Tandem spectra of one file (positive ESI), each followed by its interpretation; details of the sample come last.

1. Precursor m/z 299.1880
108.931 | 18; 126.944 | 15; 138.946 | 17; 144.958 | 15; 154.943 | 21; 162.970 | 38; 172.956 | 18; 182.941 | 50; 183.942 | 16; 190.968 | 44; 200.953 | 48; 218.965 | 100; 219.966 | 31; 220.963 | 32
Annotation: Reads as inorganic or metal-containing ion. tR 13 s.

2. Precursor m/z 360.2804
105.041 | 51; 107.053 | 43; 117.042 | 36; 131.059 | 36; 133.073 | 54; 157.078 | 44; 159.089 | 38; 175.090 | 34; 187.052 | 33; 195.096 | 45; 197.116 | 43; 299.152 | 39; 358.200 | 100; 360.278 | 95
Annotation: No confident formula. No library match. tR 138 s.

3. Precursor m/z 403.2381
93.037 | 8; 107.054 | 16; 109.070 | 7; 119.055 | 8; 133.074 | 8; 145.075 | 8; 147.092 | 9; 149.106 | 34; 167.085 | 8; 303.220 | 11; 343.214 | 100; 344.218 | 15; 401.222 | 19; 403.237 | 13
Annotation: Small ions: 147.092 C9H11N2+. No confident formula. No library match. tR 258 s.

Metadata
Source: Sarcophyton glaucum
MS platform: maXis
Latitude and longitude as deposited: 7.54 N, 134.47 E
Setting: West Channel
Material: soft coral crude extract
Strain: S. glaucum clade F
Extract: dichloromethane-methanol (1:1)
Method: C18 reverse phase, ESI positive, maXis
Title: Sarcophyton coral samples from Palau
